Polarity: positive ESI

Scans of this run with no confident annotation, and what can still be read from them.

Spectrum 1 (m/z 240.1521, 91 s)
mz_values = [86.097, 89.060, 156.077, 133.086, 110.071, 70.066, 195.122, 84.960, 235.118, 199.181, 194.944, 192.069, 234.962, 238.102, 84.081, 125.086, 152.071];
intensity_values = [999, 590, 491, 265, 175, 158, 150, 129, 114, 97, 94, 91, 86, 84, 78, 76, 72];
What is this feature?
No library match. Formula: undetermined. Fragments with one fitting formula: 110.071 C5H8N3+, 86.097 C5H12N+, 84.081 C5H10N+, 70.066 C4H8N+. Often a marker: 110.071 (histidine immonium), 86.097 (leucine or isoleucine immonium), 70.066 (proline immonium); isomers are possible.

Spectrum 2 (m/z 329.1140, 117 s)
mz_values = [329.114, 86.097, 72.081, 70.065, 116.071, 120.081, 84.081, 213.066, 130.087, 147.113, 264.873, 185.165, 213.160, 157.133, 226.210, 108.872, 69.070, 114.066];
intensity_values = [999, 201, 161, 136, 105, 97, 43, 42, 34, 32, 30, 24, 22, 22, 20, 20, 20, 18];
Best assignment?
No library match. Candidate ion formulas, none certain: C17H17N2O5+ (74% of fragment height). Fragments with one fitting formula: 147.113 C6H15N2O2+, 130.087 C6H12NO2+, 120.081 C8H10N+, 116.071 C5H10NO2+, 114.066 C4H8N3O+, 86.097 C5H12N+, 84.081 C5H10N+, 72.081 C4H10N+, 70.065 C4H8N+, 69.070 C5H9+. Often a marker: 120.081 (phenylalanine immonium), 86.097 (leucine or isoleucine immonium), 84.081 (lysine or pipecolate immonium); isomers are possible.

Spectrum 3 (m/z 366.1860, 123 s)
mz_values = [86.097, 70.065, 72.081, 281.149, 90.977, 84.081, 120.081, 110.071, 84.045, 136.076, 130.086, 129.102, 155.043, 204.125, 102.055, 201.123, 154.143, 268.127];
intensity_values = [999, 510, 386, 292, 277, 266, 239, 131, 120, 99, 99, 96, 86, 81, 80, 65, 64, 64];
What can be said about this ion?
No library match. Candidate ion formulas, none certain: C16H33NO4PS+ (75% of fragment height). Fragments with one fitting formula: 136.076 C8H10NO+, 120.081 C8H10N+, 110.071 C5H8N3+, 102.055 C4H8NO2+, 86.097 C5H12N+, 84.081 C5H10N+, 84.045 C4H6NO+, 72.081 C4H10N+, 70.065 C4H8N+. Often a marker: 120.081 (phenylalanine immonium), 86.097 (leucine or isoleucine immonium), 84.081 (lysine or pipecolate immonium); isomers are possible.

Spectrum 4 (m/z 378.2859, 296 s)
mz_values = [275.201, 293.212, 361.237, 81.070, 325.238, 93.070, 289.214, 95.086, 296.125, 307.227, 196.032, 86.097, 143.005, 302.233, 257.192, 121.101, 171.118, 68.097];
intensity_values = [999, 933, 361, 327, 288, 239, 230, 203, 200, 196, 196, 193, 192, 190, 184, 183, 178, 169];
annotation = ["C18H27O2+ loss of CH13NO4", "C18H29O3+ loss of CH11NO3", "", "C6H9+", "C19H33O4+ loss of 2 H2O + NH3", "C7H9+", "", "C7H11+", "", "C19H31O3+ loss of H9NO3", "", "", "", "C16H32NO4+ loss of C3H8O2", "", "C9H13+", "", ""]
Annotation?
Ion formula probably C19H40NO6+. Another ion of the same compound would help confirm this.

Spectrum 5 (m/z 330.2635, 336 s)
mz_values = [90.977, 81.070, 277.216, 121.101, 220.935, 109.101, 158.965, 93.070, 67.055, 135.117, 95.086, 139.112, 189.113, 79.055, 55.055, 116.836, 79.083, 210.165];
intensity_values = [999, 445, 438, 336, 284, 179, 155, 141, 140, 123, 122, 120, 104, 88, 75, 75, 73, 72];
annotation = ["", "C6H9+", "C18H29O2+ loss of 2 H2O + NH3", "C9H13+", "", "C8H13+", "", "C7H9+", "C5H7+", "C10H15+ loss of C8H21NO4", "C7H11+", "C9H15O+ loss of C9H21NO3", "C9H17O4+ loss of C9H19N", "C6H7+", "C4H7+", "", "", ""]
What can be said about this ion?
Ion formula probably C18H36NO4+.
